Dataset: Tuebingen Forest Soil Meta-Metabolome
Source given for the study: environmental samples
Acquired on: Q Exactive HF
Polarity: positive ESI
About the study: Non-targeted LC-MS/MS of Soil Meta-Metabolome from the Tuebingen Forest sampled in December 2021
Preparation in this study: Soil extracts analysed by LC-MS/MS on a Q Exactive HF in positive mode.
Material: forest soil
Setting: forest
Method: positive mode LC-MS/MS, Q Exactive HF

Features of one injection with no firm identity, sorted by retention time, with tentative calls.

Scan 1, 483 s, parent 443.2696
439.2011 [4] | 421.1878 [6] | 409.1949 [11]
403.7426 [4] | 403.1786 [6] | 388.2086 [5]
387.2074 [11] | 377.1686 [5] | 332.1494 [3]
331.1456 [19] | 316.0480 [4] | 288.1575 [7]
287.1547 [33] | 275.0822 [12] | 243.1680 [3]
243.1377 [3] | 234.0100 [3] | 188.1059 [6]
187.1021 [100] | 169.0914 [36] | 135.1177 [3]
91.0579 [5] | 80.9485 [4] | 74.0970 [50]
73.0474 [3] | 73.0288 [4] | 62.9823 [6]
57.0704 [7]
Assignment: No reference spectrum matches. No formula scored well. Precursor loses C4H8 to 387.2074. Low-mass fragments fit 74.0970 C4H12N+, 57.0704 C4H9+.

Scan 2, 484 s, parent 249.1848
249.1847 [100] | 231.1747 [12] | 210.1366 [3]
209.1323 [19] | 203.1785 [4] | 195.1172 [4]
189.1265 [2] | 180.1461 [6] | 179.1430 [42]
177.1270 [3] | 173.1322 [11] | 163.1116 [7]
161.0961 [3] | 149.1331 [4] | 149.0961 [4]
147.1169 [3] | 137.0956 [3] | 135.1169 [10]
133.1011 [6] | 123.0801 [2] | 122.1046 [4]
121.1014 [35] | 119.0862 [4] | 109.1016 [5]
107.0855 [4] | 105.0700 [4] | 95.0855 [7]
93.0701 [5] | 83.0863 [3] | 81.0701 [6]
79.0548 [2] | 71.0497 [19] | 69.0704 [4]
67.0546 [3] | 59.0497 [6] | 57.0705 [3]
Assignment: Likely formula C16H24O2 ([M+H]+, ion C16H25O2+). (p = 0.89).
Peaks:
  57.0705 = C4H9+
  59.0497 = C3H7O+
  67.0546 = C5H7+
  69.0704 = C5H9+
  71.0497 = C4H7O+
  79.0548 = C6H7+
  81.0701 = C6H9+
  83.0863 = C6H11+
  93.0701 = C7H9+
  95.0855 = C7H11+
  105.0700 = C8H9+
  107.0855 = C8H11+
  109.1016 = C8H13+
  119.0862 = C9H11+
  123.0801 = C8H11O+
  135.1169 = C10H15+
  137.0956 = C9H13O+
  147.1169 = C11H15+
  149.0961 = C10H13O+
  149.1331 = C11H17+
  161.0961 = C11H13O+ (loss of C5H12O)
  163.1116 = C11H15O+ (loss of C5H10O)
  173.1322 = C13H17+ (loss of C3H8O2)
  177.1270 = C12H17O+ (loss of C4H8O)
  179.1430 = C12H19O+ (loss of C4H6O)
  231.1747 = C16H23O+ (loss of H2O)
  249.1847 = C16H25O2+ precursor

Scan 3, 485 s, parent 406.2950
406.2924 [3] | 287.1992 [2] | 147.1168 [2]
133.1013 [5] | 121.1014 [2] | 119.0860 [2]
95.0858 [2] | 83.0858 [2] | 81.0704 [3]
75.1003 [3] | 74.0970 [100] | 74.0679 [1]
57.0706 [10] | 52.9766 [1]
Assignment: Ion formula probably C24H40NO4+. (p = 0.61).
Peaks:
  57.0706 = C4H9+
  74.0970 = C4H12N+
  406.2924 = C24H40NO4+ precursor

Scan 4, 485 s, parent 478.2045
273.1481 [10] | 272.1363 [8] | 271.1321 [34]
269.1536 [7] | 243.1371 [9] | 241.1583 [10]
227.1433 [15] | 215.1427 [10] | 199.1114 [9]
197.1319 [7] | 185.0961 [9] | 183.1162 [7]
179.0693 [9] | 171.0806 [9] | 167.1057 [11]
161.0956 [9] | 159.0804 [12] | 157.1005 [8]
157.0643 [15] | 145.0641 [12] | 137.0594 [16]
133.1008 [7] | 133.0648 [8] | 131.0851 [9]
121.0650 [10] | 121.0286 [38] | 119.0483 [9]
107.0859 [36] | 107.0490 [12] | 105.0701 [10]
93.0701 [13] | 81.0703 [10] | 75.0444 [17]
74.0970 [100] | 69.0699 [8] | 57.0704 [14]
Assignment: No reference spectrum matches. No formula scored well. Low-mass fragments fit 159.0804 C11H11O+, 121.0650 C8H9O+, 107.0859 C8H11+, 107.0490 C7H7O+, 105.0701 C8H9+, 93.0701 C7H9+, 81.0703 C6H9+, 75.0444 C3H7O2+, 69.0699 C5H9+, 57.0704 C4H9+.

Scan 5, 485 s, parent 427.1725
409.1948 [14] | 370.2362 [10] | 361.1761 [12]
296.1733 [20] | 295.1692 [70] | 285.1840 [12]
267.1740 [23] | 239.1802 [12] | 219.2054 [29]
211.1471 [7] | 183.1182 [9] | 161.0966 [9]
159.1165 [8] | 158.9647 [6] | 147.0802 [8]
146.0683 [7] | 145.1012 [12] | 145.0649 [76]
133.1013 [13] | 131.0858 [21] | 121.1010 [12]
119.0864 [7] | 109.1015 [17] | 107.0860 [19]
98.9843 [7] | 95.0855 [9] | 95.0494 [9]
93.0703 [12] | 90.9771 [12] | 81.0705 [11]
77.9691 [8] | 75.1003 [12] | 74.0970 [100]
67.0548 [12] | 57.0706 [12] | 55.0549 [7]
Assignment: Ion formula probably C22H28NaO7+. This ion alone may not settle the call. (p = 0.66).
Peaks:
  55.0549 = C4H7+
  57.0706 = C4H9+
  67.0548 = C5H7+
  81.0705 = C6H9+
  93.0703 = C7H9+
  95.0494 = C6H7O+
  95.0855 = C7H11+
  107.0860 = C8H11+
  109.1015 = C8H13+
  119.0864 = C9H11+
  131.0858 = C10H11+
  145.0649 = C10H9O+
  145.1012 = C11H13+
  147.0802 = C10H11O+
  159.1165 = C12H15+
  161.0966 = C11H13O+
  239.1802 = C18H23+
  267.1740 = C19H23O+
  295.1692 = C20H23O2+

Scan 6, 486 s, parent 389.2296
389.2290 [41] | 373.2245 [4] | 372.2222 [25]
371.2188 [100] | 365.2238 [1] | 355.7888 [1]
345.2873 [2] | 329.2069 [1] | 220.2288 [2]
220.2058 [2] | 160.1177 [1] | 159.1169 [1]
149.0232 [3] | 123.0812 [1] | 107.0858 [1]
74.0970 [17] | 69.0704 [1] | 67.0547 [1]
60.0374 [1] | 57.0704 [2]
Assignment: [M+Na]+ of C21H34O5, probably Arbaprostil, CCCCCC(C)(O)C=CC1C(O)CC(=O)C1CC=CCCCC(=O)O. (p = 0.71).
Ranked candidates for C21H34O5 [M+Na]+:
  0.71 Arbaprostil, CCCCCC(C)(O)C=CC1C(O)CC(=O)C1CC=CCCCC(=O)O
  0.29 none of these
Peaks:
  371.2188 = C21H32NaO4+ (loss of H2O)
  389.2290 = C21H34NaO5+ precursor

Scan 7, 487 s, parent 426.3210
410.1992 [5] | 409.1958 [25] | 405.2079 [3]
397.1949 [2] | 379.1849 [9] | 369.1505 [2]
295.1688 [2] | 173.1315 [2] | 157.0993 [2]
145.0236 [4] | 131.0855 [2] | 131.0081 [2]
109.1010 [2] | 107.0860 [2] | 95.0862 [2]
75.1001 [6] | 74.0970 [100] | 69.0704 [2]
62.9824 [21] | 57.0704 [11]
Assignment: Ion formula probably C24H44NO5+. (p = 0.65).
Peaks:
  57.0704 = C4H9+
  74.0970 = C4H12N+

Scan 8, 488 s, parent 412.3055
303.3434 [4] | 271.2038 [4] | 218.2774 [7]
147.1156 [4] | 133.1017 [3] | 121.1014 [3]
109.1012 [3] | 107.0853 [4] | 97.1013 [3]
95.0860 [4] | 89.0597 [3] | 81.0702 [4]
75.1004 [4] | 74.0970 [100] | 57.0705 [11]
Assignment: Ion formula probably C23H42NO5+. (p = 0.84).
Peaks:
  57.0705 = C4H9+
  74.0970 = C4H12N+
  95.0860 = C7H11+
  107.0853 = C8H11+

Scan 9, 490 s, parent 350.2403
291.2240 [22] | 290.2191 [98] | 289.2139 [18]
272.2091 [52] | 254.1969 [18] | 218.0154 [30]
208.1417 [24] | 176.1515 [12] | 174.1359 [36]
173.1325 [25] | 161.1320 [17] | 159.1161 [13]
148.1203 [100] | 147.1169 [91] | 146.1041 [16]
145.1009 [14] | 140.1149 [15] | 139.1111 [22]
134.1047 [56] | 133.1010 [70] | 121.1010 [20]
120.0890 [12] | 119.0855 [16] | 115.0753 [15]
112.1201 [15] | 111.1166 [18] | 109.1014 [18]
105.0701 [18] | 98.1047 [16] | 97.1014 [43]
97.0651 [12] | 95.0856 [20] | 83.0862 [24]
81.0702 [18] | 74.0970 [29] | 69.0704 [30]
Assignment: Ion formula probably C21H33O4+. The selected precursor is its M+1 isotope peak.

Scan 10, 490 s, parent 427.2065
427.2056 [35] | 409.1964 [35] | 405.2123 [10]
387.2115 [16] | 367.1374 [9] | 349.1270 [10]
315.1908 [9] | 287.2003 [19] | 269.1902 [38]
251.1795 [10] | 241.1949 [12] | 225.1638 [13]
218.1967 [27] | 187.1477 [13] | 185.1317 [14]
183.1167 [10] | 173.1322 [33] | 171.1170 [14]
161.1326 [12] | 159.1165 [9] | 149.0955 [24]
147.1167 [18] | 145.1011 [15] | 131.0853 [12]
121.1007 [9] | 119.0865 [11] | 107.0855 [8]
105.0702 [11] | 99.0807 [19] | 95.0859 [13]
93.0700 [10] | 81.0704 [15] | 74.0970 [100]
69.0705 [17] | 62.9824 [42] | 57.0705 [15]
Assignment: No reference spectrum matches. No formula scored well. Precursor loses H2O to 409.1964. Low-mass fragments fit 173.1322 C13H17+, 171.1170 C13H15+, 161.1326 C12H17+, 147.1167 C11H15+, 145.1011 C11H13+, 131.0853 C10H11+, 107.0855 C8H11+, 105.0702 C8H9+, 99.0807 C6H11O+, 95.0859 C7H11+, 93.0700 C7H9+, 81.0704 C6H9+.

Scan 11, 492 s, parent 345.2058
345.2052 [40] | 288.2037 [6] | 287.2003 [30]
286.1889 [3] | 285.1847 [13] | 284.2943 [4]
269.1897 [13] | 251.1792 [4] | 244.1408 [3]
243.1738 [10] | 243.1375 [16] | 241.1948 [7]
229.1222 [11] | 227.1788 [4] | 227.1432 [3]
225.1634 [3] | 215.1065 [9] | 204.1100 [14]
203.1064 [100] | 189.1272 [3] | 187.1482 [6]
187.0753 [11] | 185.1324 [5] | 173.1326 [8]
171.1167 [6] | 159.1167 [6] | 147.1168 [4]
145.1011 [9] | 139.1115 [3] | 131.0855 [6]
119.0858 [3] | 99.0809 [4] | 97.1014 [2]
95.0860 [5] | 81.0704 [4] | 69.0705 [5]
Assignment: Likely formula C21H28O4 ([M+H]+, ion C21H29O4+). Class: Prenol lipids. (p = 0.90).
Peaks:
  69.0705 = C5H9+
  95.0860 = C7H11+
  99.0809 = C6H11O+
  131.0855 = C10H11+
  145.1011 = C11H13+
  147.1168 = C11H15+
  159.1167 = C12H15+
  171.1167 = C13H15+
  173.1326 = C13H17+
  185.1324 = C14H17+
  187.0753 = C12H11O2+
  187.1482 = C14H19+
  203.1064 = C13H15O2+
  215.1065 = C14H15O2+
  229.1222 = C15H17O2+
  241.1948 = C18H25+
  243.1375 = C16H19O2+
  243.1738 = C17H23O+
  269.1897 = C19H25O+ (loss of C2H4O3)
  285.1847 = C19H25O2+ (loss of C2H4O2)
  287.2003 = C19H27O2+ (loss of C2H2O2)
  345.2052 = C21H29O4+ precursor

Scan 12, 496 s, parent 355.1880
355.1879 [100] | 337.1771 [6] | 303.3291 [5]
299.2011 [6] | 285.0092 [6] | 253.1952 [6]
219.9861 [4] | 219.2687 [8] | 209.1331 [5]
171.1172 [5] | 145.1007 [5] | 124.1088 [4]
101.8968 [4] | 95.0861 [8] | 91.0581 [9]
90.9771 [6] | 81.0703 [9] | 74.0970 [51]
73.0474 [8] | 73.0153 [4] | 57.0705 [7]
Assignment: Ion formula C20H28NaO4+; adduct and structure open. A better scan would help confirm this.

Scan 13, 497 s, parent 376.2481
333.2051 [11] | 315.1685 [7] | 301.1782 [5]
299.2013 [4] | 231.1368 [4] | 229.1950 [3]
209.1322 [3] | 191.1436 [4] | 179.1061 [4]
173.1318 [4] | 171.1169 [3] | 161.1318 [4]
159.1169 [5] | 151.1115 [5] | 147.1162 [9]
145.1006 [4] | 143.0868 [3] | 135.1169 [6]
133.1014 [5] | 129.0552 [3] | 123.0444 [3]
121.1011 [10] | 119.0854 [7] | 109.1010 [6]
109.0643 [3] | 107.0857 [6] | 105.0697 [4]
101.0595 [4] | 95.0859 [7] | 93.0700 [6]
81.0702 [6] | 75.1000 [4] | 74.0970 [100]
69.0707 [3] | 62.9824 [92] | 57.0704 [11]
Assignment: Ion formula probably C22H34NO4+. (p = 0.81).
Peaks:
  57.0704 = C4H9+
  74.0970 = C4H12N+
  81.0702 = C6H9+
  93.0700 = C7H9+
  95.0859 = C7H11+
  107.0857 = C8H11+
  109.1010 = C8H13+
  119.0854 = C9H11+
  135.1169 = C10H15+
  145.1006 = C11H13+
  147.1162 = C11H15+
  151.1115 = C10H15O+
  159.1169 = C12H15+

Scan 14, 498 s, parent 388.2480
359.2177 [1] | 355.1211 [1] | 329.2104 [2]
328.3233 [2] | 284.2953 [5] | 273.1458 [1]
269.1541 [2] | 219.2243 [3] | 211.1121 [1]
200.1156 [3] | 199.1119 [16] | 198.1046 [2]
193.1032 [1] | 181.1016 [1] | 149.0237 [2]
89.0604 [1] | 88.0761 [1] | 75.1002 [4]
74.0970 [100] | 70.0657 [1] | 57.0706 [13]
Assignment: Ion formula probably C23H34NO4+. (p = 0.80).
Peaks:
  57.0706 = C4H9+
  74.0970 = C4H12N+
  199.1119 = C14H15O+

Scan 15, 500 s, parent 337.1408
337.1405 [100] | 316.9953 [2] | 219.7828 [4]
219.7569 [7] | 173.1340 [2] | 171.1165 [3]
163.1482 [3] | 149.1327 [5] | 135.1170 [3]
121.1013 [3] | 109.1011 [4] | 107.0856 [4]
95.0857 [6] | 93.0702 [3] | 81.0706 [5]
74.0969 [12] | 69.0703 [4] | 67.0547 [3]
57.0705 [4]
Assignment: Ion formula probably C19H22NaO4+. A better scan would help confirm this. (p = 0.83).
Peaks:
  57.0705 = C4H9+
  67.0547 = C5H7+
  69.0703 = C5H9+
  81.0706 = C6H9+
  93.0702 = C7H9+
  95.0857 = C7H11+
  107.0856 = C8H11+
  109.1011 = C8H13+
  135.1170 = C10H15+
  149.1327 = C11H17+
  163.1482 = C12H19+
  171.1165 = C13H15+
  337.1405 = C19H22NaO4+ precursor
